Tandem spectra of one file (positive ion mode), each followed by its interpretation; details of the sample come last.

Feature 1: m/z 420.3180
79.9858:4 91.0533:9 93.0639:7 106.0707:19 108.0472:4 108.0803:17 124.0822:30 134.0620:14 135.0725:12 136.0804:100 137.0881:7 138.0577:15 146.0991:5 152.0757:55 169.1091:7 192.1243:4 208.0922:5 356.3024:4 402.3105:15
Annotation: Tentative composition C22H46NO4S+. RT = 4.7 min.
Peak formulas, by exact mass: 136.0804: C5H14NOS+; 152.0757: C5H14NO2S+; 192.1243: C8H18NO4+; 356.3024: C21H42NOS+

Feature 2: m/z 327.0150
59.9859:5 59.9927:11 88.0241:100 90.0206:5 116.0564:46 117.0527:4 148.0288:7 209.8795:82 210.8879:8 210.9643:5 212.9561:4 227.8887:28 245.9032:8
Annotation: Likely inorganic or metal-containing ion. This scan alone may not settle the call. RT = 4.3 min

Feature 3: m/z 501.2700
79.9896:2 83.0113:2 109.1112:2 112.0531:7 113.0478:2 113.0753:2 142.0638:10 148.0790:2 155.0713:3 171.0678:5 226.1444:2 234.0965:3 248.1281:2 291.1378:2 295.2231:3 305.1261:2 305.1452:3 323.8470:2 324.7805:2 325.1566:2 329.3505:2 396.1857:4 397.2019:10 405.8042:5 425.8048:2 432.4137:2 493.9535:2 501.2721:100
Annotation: Fragments with one fitting formula: 171.0678 C9H7N4+, 155.0713 C8H11O3+. RT = 6.2 min

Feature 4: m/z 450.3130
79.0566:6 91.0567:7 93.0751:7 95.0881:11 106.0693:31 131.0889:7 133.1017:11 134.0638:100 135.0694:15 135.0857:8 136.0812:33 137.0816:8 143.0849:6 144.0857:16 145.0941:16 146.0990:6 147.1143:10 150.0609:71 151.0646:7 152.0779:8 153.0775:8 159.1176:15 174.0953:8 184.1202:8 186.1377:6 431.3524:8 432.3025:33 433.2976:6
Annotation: Mass differences fit H2O to 432.3025. Fragments with one fitting formula: 159.1176 C12H15+, 133.1017 C10H13+. RT = 6.7 min

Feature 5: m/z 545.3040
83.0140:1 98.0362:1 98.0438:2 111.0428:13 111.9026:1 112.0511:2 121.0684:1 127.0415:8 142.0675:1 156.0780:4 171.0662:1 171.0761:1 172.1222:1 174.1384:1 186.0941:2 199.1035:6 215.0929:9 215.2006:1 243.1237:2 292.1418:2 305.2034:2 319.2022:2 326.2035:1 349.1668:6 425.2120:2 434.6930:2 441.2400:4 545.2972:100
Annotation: Fragments with one fitting formula: 112.0511 C4H6N3O+, 83.0140 C4H3O2+. RT = 6.2 min

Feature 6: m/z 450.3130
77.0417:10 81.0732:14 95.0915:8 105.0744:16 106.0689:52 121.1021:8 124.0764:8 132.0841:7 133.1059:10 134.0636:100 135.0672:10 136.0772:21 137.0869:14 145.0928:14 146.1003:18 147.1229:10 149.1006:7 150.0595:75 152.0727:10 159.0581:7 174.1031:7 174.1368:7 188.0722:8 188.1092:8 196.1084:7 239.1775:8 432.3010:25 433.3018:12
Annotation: Mass differences fit H2O to 432.3010. Fragments with one fitting formula: 174.1031 C10H12N3+, 136.0772 C8H10NO+, 121.1021 C9H13+. Commonly read as 136.0772 (tyrosine immonium), though other structures fit. RT = 6.7 min

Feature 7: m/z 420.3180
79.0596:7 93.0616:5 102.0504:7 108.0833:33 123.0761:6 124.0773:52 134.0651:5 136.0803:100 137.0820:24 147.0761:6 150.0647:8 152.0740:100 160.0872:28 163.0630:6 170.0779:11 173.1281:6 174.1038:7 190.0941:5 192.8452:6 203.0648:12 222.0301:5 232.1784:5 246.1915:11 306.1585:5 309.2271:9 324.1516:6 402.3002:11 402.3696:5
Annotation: Fragments with one fitting formula: 174.1038 C10H12N3+, 124.0773 C7H10NO+. RT = 4.8 min

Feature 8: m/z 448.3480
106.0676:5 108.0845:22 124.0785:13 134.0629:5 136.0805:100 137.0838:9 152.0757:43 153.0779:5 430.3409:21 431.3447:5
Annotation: Candidate ion formulas, none certain: C24H50NO4S+ (score 0.29, explains 45%). RT = 6.6 min

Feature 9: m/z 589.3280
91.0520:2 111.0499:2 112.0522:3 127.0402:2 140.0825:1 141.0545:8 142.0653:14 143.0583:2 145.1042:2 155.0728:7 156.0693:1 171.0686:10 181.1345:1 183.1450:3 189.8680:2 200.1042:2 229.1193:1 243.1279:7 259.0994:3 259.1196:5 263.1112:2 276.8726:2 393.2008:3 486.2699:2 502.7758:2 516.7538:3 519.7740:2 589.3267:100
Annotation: Fragments with one fitting formula: 140.0825 C6H10N3O+, 127.0402 C6H7O3+. RT = 6.0 min

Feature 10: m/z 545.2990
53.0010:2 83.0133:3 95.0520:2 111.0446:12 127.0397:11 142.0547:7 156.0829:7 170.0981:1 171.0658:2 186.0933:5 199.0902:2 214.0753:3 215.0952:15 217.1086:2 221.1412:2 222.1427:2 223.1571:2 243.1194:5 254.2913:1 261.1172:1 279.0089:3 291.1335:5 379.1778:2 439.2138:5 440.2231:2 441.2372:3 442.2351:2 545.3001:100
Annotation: Fragments with one fitting formula: 170.0981 C12H12N+, 127.0397 C6H7O3+, 83.0133 C4H3O2+. RT = 6.2 min

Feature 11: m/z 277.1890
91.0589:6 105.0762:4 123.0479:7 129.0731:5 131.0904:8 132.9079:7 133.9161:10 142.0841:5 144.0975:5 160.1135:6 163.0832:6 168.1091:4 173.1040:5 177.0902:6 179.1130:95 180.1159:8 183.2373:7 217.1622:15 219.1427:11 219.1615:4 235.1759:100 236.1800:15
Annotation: Fragments with one fitting formula: 173.1040 C6H13N4O2+. RT = 6.1 min

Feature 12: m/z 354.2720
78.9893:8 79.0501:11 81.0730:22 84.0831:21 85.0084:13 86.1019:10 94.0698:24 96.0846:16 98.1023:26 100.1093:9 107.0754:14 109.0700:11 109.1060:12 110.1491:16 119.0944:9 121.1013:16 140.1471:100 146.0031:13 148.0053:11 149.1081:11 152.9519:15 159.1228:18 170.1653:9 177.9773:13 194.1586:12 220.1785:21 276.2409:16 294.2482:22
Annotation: Fragments with one fitting formula: 149.1081 C9H13N2+, 121.1013 C9H13+. RT = 4.4 min

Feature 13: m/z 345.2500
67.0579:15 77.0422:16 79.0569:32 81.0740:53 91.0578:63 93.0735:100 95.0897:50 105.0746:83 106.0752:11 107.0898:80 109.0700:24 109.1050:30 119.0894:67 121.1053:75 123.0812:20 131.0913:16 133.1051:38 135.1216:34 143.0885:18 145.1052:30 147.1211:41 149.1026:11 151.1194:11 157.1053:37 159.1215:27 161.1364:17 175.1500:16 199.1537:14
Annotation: Fragments with one fitting formula: 123.0812 C8H11O+. RT = 5.8 min

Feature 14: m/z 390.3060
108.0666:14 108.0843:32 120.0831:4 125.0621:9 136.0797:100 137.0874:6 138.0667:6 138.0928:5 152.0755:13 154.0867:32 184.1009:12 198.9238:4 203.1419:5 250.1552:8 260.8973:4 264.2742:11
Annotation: Fragments with one fitting formula: 138.0667 C6H8N3O+, 108.0666 C3H10NO3+. RT = 5.1 min

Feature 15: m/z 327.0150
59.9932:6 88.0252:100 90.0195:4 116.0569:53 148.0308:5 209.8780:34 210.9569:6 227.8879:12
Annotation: Likely inorganic or metal-containing ion. This scan alone may not settle the call. RT = 4.3 min

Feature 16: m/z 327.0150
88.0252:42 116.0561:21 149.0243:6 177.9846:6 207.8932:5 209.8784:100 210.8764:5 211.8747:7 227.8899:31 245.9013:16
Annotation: Likely inorganic or metal-containing ion. RT = 4.3 min

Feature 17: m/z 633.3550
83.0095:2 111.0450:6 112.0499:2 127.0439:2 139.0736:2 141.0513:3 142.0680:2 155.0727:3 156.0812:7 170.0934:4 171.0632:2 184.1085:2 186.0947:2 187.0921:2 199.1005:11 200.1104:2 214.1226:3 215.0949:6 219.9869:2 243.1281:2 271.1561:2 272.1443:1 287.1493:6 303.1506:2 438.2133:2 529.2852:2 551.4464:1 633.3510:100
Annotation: Fragments with one fitting formula: 170.0934 C7H12N3O2+, 156.0812 C11H10N+, 111.0450 C6H7O2+. RT = 5.9 min

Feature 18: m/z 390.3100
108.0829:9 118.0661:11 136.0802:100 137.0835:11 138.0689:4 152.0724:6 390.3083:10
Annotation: Fragments with one fitting formula: 152.0724 C8H10NO2+, 118.0661 C8H8N+. RT = 5.0 min

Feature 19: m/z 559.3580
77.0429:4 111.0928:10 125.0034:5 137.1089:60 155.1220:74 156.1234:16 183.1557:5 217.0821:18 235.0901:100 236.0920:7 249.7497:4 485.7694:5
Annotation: Fragments with one fitting formula: 137.1089 C8H13N2+, 111.0928 C6H11N2+. RT = 4.9 min

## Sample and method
Organism or sample type: Burkholderia glumae
MS platform: Xevo G2 Q-Tof
Preparation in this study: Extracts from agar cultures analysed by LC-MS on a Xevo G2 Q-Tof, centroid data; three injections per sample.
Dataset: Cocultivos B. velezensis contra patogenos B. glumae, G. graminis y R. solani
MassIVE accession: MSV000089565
